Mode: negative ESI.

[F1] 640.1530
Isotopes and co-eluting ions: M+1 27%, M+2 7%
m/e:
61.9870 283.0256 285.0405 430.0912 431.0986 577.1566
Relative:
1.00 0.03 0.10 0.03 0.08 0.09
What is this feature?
Formula candidates: C24H34NO17S-, score 0.48; C38H27NO7P-, score 0.29; C28H34NO12S2-, score 0.13. Elutes at 5.1 min. Collision energy 30.

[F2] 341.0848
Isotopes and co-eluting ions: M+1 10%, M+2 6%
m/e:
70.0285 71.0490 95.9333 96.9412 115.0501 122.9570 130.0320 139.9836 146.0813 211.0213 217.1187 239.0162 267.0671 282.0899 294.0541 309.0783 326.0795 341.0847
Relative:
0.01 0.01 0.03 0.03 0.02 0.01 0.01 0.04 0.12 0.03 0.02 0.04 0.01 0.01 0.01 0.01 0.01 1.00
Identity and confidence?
Low-mass fragments fit 146.0813 C6H12NO3-, 70.0285 C3H4NO-. Formula candidates: C11H21N2O6S2-, score 0.11. Elutes at 5.2 min. Collision energy 30.

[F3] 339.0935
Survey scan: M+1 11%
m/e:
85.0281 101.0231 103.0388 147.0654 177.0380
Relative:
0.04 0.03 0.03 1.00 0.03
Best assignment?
Formula candidates: C13H15N4O7-, score 0.22. Elutes at 4.4 min. Collision energy 30.

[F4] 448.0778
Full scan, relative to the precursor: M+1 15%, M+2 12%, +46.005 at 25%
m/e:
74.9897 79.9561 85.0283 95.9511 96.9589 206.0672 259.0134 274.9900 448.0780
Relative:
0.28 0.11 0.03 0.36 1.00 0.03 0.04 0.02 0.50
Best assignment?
Tentatively Glucolesquerellin, CSCCCCCCC(=NOS(=O)(=O)O)SC1OC(CO)C(O)C(O)C1O (C14H27NO9S3, [M-H]-). (p = 0.54). Elutes at 5.3 min. Collision energy 30.
Possible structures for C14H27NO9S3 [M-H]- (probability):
- Glucolesquerellin, CSCCCCCCC(=NOS(=O)(=O)O)SC1OC(CO)C(O)C(O)C1O 0.54
- none of these 0.46
Annotated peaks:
- 448.0780 = precursor
- 259.0134 = C7H15O4S3-
- 96.9589 = HO4S-
- 74.9897 = C2H3OS-

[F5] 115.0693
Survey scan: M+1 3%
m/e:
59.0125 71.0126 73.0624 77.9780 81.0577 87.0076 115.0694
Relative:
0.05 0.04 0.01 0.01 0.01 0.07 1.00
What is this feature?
No annotation. Elutes at 4.7 min. Collision energy 30.

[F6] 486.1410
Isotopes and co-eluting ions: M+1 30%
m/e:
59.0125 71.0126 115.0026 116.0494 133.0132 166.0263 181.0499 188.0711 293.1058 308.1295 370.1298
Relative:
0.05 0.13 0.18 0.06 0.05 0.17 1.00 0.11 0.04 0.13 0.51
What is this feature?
Low-mass fragments fit 116.0494 C8H6N-, 115.0026 C4H3O4-, 71.0126 C3H3O2-. Elutes at 5.0 min. Collision energy 30.

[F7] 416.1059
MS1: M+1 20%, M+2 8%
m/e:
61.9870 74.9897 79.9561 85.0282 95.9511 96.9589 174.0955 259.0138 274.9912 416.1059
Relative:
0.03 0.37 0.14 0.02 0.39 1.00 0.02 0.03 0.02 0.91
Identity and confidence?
No confident match or formula. Elutes at 5.1 min. Collision energy 30.

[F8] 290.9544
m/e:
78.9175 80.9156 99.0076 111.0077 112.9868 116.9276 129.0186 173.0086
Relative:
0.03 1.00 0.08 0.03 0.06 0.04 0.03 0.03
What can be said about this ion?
Reads as inorganic or metal-containing ion. (p = 0.80). Elutes at 4.3 min. Collision energy 30.

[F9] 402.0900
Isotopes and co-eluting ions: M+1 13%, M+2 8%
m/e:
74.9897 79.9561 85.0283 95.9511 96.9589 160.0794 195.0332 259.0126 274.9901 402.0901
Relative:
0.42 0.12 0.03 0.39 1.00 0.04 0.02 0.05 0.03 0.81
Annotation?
Unassigned. Elutes at 5.2 min. Collision energy 30.

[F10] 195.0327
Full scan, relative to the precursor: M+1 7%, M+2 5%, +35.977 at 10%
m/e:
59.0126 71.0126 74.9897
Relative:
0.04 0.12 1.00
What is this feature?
[M-H]- of C6H12O5S; a weak lead is 1-Thio-glucose, OCC1OC(S)C(O)C(O)C1O or something close to it. Likely class: Organooxygen compounds. (p = 0.50). Elutes at 4.8 min. Collision energy 30.
Possible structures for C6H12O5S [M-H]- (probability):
- 1-Thio-glucose, OCC1OC(S)C(O)C(O)C1O 0.41
- 2-[(1R)-1,2-dihydroxyethyl]-5-sulfanyloxolane-3,4-diol, OCC(O)C1OC(S)C(O)C1O 0.21
- 6-(hydroxymethyl)-3-sulfanyloxane-2,4,5-triol, OCC1OC(O)C(S)C(O)C1O 0.06
- 2,5-bis(hydroxymethyl)-2-sulfanyloxolane-3,4-diol, OCC1OC(S)(CO)C(O)C1O 0.05
- 2,3,4,5,6-pentahydroxyhexanethial, OCC(O)C(O)C(O)C(O)C=S 0.04
- none of these 0.23
Annotated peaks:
- 74.9897 = C2H3OS-
- 71.0126 = C3H3O2-
- 59.0126 = C2H3O2-

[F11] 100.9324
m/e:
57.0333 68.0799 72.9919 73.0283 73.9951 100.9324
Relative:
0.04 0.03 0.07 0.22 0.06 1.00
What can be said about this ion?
Unknown. The spectrum may be mixed. Elutes at 4.5 min. Collision energy 30.

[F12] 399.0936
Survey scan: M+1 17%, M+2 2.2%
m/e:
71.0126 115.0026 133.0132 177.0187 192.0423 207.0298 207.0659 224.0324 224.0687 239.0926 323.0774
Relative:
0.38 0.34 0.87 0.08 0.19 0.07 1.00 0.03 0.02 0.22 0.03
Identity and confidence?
Ion formula probably C17H19O11-. (p = 0.59). Elutes at 4.7 min. Collision energy 30.
Annotated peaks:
- 207.0659 = C11H11O4-
- 192.0423 = C10H8O4-•
- 177.0187 = C9H5O4-
- 133.0132 = C4H5O5-
- 115.0026 = C4H3O4-
- 71.0126 = C3H3O2-

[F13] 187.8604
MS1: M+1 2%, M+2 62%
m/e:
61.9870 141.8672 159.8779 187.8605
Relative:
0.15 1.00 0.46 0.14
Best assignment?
Reads as inorganic or metal-containing ion. (p = 0.80). Elutes at 5.3 min. Collision energy 30.

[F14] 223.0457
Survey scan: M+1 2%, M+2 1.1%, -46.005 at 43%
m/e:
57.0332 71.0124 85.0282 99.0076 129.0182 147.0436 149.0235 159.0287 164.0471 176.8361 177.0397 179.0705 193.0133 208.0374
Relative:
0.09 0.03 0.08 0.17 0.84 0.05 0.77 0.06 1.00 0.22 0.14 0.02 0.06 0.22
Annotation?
The ion is C7H11O8-. Some main peaks are unassigned, so the spectrum may be mixed. Elutes at 5.3 min. Collision energy 30.

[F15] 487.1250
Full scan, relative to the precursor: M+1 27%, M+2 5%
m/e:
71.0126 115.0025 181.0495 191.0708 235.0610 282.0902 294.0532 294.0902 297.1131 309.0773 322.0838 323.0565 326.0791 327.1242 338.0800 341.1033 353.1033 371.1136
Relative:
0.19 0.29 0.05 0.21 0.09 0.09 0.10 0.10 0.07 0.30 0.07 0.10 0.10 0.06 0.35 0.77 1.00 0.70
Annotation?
The ion is C24H23O11-. Elutes at 5.2 min. Collision energy 30.

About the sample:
Organism: Arabidopsis thaliana
Instrument: Thermo Q Exactive HF hybrid Orbitrap
Sample: material: plant tissue; method: HILIC amide, negative mode
Title: Arabidopsis Nit1 knockout metabolomics
Repository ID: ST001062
